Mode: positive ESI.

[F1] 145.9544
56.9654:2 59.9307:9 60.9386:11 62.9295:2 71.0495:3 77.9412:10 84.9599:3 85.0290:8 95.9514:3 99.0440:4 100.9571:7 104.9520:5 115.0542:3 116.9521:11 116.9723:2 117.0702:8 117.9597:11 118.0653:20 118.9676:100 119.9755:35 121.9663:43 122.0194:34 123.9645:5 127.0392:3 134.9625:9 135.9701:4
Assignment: Likely inorganic or metal-containing ion. RT 525 s.

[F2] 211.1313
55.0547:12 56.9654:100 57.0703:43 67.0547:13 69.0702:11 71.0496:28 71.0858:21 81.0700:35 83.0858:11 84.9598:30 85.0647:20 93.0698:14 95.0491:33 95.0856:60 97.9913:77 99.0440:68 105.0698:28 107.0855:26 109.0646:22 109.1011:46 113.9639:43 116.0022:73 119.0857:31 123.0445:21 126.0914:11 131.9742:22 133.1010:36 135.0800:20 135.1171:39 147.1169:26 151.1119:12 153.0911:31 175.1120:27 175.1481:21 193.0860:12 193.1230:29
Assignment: Fragments with one fitting formula: 151.1119 C10H15O+, 123.0445 C7H7O2+, 119.0857 C9H11+, 109.1011 C8H13+, 107.0855 C8H11+, 105.0698 C8H9+, 95.0856 C7H11+, 93.0698 C7H9+, 83.0858 C6H11+, 81.0700 C6H9+, 71.0858 C5H11+, 71.0496 C4H7O+, 69.0702 C5H9+, 57.0703 C4H9+, 55.0547 C4H7+. No formula scored well. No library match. RT 527 s.

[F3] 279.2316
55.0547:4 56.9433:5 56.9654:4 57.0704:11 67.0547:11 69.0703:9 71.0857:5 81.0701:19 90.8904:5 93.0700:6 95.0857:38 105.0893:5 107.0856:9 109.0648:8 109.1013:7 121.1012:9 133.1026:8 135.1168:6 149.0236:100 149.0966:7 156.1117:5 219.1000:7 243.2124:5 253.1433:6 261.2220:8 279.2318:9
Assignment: The ion is C18H31O2+. RT 527 s.

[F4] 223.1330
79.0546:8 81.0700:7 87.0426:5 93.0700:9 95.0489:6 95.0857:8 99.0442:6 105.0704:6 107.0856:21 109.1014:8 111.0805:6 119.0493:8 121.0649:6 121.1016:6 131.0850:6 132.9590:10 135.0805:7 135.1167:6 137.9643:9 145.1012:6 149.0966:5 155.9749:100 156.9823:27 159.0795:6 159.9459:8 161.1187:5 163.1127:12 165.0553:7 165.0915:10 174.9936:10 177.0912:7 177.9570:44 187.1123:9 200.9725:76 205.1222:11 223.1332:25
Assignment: The ion is C13H19O3+. A better scan would help confirm this. Much of the strong signal is not assigned to this ion. RT 530 s.

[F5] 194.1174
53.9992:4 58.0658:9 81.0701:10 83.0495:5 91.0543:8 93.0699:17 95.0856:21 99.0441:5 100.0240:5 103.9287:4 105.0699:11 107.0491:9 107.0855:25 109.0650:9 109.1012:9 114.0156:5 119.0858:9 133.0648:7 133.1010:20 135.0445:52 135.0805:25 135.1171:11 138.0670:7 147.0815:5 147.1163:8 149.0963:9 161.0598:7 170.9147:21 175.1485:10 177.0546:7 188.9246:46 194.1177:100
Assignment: C11H16NO2+; most likely C11H12O2 as [M+NH4]+. No structure assigned. RT 531 s.
Peaks:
81.0701 C6H9+
83.0495 C5H7O+
91.0543 C7H7+
93.0699 C7H9+
95.0856 C7H11+
99.0441 C5H7O2+
105.0699 C8H9+
107.0491 C7H7O+
107.0855 C8H11+
109.0650 C7H9O+
109.1012 C8H13+
119.0858 C9H11+
133.0648 C9H9O+
135.0445 C8H7O2+
135.0805 C9H11O+
138.0670 C8H10O2+•
147.0815 C10H11O+
149.0963 C10H13O+
194.1177 C11H16NO2+ precursor
Ranked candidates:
3,4-Methylenedioxy-N-methylamphetamine (MDMA), CNC(C)Cc1ccc2c(c1)OCO2 as [M+H]+ 15%
1,3-Benzodioxolylbutanamine, CCC(N)Cc1ccc2c(c1)OCO2 as [M+H]+ 4%
2,5-dimethyl-2,3-dihydrochromen-4-one, Cc1cccc2c1C(=O)CC(C)O2 as [M+NH4]+ 3%
not listed 78%

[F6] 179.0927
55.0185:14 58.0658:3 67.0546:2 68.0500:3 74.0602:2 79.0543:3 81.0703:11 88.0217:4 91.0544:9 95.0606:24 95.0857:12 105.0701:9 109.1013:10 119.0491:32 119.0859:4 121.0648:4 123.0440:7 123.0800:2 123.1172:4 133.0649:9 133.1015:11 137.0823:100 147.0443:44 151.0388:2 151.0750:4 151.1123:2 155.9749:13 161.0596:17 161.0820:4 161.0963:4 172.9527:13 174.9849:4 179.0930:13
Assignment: C8H11N4O+; most likely C8H10N4O as [M+H]+. No structure assigned. A better scan would help confirm this. RT 532 s.
Peaks:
55.0185 C3H3O+
81.0703 C6H9+
95.0606 C5H7N2+
137.0823 C6H9N4+
179.0930 C8H11N4O+ precursor

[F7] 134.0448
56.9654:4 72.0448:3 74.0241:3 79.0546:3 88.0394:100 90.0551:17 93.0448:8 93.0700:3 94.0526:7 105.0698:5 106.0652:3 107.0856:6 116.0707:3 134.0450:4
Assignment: Tentatively Aspartic acid, NC(CC(=O)O)C(=O)O (C4H7NO4, [M+H]+). Likely class: Carboxylic acids and derivatives. RT 533 s.
Peaks:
88.0394 C3H6NO2+
90.0551 C3H8NO2+
134.0450 C4H8NO4+ precursor
Ranked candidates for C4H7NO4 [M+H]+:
Aspartic acid, NC(CC(=O)O)C(=O)O 69%
2-(carboxyamino)propanoic acid, CC(NC(=O)O)C(=O)O 4%
not listed 27%

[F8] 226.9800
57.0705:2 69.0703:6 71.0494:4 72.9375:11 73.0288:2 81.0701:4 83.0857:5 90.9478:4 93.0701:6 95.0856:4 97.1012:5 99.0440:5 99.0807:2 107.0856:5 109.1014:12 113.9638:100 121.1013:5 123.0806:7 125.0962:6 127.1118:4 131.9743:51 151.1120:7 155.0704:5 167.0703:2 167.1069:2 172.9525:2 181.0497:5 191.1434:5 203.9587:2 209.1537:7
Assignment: Likely iron adduct ion: FeC8H10NOCl+. RT 533 s.

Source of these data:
Organism or sample type: Homo sapiens
MS platform: Q Exactive
Extract: ethanol-water (9:1)
Clinical group: healthy
Method: C18 positive ESI, Q Exactive
Material: feces
Study: Amerindians UrbanizationGradient
